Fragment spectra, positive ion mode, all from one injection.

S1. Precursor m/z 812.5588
(129.076 37) / (260.964 53) / (261.141 37) / (266.274 46) / (290.116 45) / (294.933 44) / (308.283 102) / (324.821 40) / (326.054 43) = C10H16NO9S+ / (326.293 159) / (385.177 47) / (532.499 62) / (535.527 80) = C36H71S+ / (549.503 46) / (550.507 73) / (551.521 97) / (552.534 999) = C35H70NO3+ / (553.533 424) = C39H69O+ / (554.527 109) / (593.290 51) / (629.759 44) / (650.523 51) = C35H72NO9+ (C6H10O3S lost) / (652.886 43) / (772.557 42) / (792.548 52) / (809.379 41) / (810.538 42) / (812.562 49) = precursor
Interpretation: Likely the lipid SHexCer 35:0;O3 (C41H81NO12S, [M+H]+). Retention 7.1 min.

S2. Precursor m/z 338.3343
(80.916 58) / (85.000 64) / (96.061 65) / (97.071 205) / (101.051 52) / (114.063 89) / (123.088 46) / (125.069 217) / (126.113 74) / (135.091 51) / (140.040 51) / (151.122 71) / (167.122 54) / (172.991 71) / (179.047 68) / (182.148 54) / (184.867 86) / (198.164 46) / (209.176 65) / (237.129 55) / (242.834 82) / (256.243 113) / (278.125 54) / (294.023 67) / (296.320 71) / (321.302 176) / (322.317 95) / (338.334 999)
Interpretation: Small ions: 135.091 C8H11N2+. Retention 8.1 min.

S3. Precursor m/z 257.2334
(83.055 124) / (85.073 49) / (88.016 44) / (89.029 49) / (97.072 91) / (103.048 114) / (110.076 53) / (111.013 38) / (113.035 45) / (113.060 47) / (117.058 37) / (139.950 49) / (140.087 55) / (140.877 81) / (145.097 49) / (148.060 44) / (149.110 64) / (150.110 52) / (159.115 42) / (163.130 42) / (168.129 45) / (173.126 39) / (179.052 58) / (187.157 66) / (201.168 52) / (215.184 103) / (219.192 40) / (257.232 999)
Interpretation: Unknown. Retention 7.4 min.

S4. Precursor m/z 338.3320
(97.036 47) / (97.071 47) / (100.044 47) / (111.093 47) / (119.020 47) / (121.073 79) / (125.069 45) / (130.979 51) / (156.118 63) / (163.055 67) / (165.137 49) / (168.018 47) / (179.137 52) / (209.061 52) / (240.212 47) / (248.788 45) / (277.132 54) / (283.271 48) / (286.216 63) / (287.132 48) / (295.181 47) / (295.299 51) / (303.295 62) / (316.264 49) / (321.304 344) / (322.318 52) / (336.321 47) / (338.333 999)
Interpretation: Neutral losses: NH3 to 321.304. Retention 7.6 min.

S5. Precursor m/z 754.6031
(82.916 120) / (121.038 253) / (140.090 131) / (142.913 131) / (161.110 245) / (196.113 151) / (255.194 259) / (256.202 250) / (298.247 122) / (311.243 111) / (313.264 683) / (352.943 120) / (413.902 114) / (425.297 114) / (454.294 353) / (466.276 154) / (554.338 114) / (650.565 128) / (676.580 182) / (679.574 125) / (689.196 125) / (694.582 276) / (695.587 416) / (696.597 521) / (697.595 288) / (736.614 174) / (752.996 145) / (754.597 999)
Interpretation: No confident match or formula. Retention 7.9 min.

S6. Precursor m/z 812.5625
(157.064 33) / (179.926 24) / (267.271 41) / (277.127 26) / (279.224 34) / (284.280 27) / (295.181 31) / (326.295 116) / (327.296 39) / (340.319 81) / (383.192 26) / (516.512 27) / (534.527 66) = C35H68NO2+ / (550.506 26) / (552.535 999) = C35H70NO3+ / (553.540 411) / (554.536 96) = C35H72NOS+ / (554.572 51) = C36H76NS+ / (570.545 39) / (596.281 26) / (598.092 24) / (615.680 28) / (746.884 25) / (796.578 33) / (809.250 25) / (809.804 35) / (810.498 28) / (812.573 71)
Interpretation: A weak lead: SHexCer 35:0;O3, C41H81NO12S, [M+H]+. A better scan would help confirm this. Retention 7.1 min.

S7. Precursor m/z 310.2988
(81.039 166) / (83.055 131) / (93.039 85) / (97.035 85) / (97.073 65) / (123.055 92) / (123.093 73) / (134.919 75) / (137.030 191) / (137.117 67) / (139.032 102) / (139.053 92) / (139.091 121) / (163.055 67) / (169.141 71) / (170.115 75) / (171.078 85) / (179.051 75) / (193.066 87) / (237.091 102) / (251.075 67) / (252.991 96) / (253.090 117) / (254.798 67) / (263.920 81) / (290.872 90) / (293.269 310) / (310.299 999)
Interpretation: Unassigned. Retention 7.7 min.

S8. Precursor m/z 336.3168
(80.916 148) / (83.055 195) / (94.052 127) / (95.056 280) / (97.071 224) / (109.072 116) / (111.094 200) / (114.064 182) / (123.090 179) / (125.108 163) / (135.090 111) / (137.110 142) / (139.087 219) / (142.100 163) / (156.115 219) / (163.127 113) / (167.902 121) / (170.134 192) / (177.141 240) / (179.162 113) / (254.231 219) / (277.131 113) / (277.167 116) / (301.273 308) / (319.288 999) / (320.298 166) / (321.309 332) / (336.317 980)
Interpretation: Neutral losses: NH3 to 319.288. Small ions: 125.108 C7H13N2+. Retention 7.8 min.

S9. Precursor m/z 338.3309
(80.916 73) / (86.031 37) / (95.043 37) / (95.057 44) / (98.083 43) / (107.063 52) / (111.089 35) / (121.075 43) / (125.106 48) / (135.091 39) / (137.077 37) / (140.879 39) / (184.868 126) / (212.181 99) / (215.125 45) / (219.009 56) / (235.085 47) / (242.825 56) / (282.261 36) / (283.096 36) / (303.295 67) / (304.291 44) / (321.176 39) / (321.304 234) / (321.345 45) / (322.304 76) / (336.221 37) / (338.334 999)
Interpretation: Neutral losses: NH3 to 321.304. Small ions: 135.091 C8H11N2+, 121.075 C7H9N2+. Retention 8.1 min.

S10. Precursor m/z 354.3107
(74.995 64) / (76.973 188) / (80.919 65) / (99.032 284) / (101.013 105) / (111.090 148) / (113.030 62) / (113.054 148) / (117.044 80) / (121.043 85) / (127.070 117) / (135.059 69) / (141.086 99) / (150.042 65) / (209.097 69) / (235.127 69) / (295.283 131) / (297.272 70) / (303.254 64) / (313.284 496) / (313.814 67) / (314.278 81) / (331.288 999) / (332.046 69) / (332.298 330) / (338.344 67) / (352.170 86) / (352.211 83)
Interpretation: Small ions: 117.044 C7H5N2+. Retention 8.1 min.

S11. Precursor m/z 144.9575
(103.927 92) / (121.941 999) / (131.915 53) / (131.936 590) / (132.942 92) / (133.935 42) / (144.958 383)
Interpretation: Reads as inorganic or metal-containing ion. Retention 8.1 min.

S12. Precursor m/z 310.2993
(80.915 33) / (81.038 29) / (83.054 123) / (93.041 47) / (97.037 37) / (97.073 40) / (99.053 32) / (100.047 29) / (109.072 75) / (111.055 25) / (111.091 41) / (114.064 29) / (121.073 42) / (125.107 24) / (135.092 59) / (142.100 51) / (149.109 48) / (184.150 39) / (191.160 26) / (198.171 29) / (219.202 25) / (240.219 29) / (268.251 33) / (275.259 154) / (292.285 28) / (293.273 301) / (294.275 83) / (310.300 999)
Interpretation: Neutral losses: C3H6 to 268.251. Retention 7.7 min.

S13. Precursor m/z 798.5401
(115.008 49) / (122.009 48) = C2H4NO5+ / (123.041 42) / (171.139 49) = C10H19O2+ / (232.925 48) / (238.235 51) / (239.109 44) = C13H19O2S+ / (266.270 43) / (268.253 48) / (308.275 43) / (312.275 86) / (332.259 44) = C21H34NO2+ / (343.125 43) = C12H23O11+ / (367.206 60) = C27H27O+ / (394.923 52) / (396.775 44) / (521.510 59) / (537.501 100) = C38H65O+ / (538.521 999) = C34H68NO3+ / (539.518 292) = C38H67O+ / (540.500 44) = C33H66NO4+ / (540.531 106) / (553.058 46) / (612.936 70) / (620.486 53) = C37H66NO6+ (C3H14O6S lost) / (659.486 57) / (692.825 42) / (754.301 49)
Interpretation: A weak lead: SHexCer 34:0;O3, C40H79NO12S, [M+H]+. A better scan would help confirm this. Retention 6.8 min.

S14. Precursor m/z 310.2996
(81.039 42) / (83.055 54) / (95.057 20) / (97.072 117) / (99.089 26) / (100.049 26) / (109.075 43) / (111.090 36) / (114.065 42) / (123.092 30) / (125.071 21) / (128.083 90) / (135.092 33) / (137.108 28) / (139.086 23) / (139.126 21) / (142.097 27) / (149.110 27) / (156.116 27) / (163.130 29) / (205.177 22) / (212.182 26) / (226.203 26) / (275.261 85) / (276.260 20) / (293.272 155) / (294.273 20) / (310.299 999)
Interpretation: Neutral losses: NH3 to 293.272, H2O + NH3 to 275.261. Retention 7.7 min.

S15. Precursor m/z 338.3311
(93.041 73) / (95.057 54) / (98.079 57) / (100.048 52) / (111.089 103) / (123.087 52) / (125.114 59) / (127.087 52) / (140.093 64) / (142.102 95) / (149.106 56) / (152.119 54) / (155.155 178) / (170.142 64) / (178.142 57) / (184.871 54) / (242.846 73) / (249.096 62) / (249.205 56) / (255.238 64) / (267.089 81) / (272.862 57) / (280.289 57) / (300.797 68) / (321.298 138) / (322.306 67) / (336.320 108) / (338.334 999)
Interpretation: Small ions: 127.087 C6H11N2O+. Retention 8.1 min.

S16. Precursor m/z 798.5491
(123.014 98) / (138.109 72) / (169.080 78) / (183.099 94) / (191.138 102) / (219.054 100) = C11H9NO4+• / (264.256 70) / (284.185 90) = C15H26NO4+ / (294.269 190) / (306.248 72) / (311.131 92) / (312.275 206) / (326.286 122) / (342.201 106) / (389.781 78) / (536.506 154) = C34H66NO3+ / (537.346 104) / (538.514 999) / (538.910 76) / (539.519 549) = C38H67O+ / (541.524 160) / (551.958 72) / (558.665 74) / (688.168 86) / (732.779 84) / (733.865 80) / (774.870 82) / (778.524 84)
Interpretation: Likely the lipid PI-Cer 34:0;O3 (C40H80NO12P, [M+H]+). A better scan would help confirm this. Retention 6.9 min.

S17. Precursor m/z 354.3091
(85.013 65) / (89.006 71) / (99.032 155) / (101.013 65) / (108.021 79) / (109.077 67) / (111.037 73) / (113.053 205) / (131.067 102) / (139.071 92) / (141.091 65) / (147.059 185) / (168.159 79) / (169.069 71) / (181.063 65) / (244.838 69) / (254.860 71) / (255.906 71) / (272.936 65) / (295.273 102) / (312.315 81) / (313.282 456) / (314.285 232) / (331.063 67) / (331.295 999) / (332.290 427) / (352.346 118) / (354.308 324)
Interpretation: Small ions: 141.091 C8H13O2+, 109.077 C6H9N2+. Retention 7.9 min.

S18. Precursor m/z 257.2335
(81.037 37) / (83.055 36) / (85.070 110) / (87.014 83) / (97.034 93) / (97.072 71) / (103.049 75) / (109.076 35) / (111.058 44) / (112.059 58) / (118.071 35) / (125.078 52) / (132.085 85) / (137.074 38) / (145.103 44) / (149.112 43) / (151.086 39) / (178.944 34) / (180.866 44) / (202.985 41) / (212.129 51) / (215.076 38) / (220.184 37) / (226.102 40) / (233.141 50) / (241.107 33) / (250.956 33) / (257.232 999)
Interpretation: No annotation. Retention 7.4 min.

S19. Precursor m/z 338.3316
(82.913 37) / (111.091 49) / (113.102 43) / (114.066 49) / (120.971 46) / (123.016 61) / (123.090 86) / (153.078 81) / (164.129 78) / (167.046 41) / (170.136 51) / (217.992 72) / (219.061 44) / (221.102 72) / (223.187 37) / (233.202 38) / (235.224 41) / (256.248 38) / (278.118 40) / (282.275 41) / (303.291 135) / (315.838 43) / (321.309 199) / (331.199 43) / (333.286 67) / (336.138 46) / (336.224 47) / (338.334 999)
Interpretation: Small ions: 114.066 C4H8N3O+. Retention 7.5 min.

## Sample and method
Acquired on: maXis
Run type: blank
Dataset: 20200205 FecalKit LCMS Evaluation
Keywords: fecal, swabs
MassIVE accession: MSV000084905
